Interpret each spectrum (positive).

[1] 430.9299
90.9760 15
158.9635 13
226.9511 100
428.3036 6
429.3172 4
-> Likely inorganic or metal-containing ion. It comes off at 10.3 min.

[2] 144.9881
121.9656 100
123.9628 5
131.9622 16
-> Likely inorganic or metal-containing ion. It comes off at 10.2 min.

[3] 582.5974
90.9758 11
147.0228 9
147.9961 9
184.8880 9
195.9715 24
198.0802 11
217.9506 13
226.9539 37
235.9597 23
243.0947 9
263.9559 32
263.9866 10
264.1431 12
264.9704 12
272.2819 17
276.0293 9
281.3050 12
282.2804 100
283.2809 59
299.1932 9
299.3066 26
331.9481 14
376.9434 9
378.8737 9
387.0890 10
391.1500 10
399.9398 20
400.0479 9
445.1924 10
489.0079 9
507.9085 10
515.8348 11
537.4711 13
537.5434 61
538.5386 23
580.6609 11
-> Ion formula probably C36H76N3O2+. This scan alone may not settle the call. It comes off at 10.4 min.

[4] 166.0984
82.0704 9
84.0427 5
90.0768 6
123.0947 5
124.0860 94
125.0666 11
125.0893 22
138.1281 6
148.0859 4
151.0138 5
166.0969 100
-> Ion formula probably C8H12N3O+. This scan alone may not settle the call. It comes off at 10.5 min.

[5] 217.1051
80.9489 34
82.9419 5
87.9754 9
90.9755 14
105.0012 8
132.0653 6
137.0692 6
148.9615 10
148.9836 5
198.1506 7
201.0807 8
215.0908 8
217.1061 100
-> Likely inorganic or metal-containing ion. This scan alone may not settle the call. It comes off at 10.2 min.

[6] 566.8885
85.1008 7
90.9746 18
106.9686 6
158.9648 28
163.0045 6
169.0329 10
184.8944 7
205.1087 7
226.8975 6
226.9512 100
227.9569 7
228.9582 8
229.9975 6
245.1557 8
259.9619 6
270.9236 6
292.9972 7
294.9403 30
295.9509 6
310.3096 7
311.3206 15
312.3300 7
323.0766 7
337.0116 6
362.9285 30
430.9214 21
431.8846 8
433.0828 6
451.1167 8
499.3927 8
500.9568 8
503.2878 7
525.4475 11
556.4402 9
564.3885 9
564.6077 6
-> Likely inorganic or metal-containing ion. This scan alone may not settle the call. It comes off at 10.3 min.

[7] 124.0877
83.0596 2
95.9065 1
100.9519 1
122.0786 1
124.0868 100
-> Ion formula probably C6H10N3+. This scan alone may not settle the call. It comes off at 10.3 min.

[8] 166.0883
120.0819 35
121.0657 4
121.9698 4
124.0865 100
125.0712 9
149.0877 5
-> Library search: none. No confident formula. Losses from the precursor: CH2O2 to 120.0819. It comes off at 10.5 min.

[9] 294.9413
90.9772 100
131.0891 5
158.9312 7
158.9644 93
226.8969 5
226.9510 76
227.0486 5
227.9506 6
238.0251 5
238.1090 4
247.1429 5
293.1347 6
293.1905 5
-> Likely salt cluster ion: C4O4F6Na3+. It comes off at 10.2 min.

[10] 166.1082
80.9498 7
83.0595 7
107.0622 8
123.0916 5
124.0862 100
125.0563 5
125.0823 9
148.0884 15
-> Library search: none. Formula candidates: C7H12N5+ (score 0.43, explains 61%). By mass alone: 124.0862 C6H10N3+, 123.0916 C7H11N2+. It comes off at 10.4 min.

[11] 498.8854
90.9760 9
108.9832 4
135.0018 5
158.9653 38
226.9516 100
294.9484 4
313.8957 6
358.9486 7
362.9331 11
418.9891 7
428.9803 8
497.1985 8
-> Likely inorganic or metal-containing ion. It comes off at 10.4 min.

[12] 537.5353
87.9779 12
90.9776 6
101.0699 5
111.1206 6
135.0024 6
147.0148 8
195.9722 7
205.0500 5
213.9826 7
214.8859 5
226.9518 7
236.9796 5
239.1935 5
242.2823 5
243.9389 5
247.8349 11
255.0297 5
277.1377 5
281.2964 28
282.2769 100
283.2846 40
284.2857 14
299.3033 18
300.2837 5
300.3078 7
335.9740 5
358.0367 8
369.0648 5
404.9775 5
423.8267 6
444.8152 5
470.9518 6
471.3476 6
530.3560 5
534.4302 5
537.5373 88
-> Ion formula probably C34H69N2O2+. It comes off at 10.3 min.

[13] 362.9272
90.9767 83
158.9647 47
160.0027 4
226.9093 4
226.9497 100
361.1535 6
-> Likely inorganic or metal-containing ion. It comes off at 10.4 min.

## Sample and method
Source: Homo sapiens
Mass spectrometer: impact
Material: feces
Extract: ethanol-water (9:1)
Method: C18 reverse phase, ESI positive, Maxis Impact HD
Clinical group: healthy
Time: day 0
Project: Malawi Legume Study
Tags: Stool, metabolomics
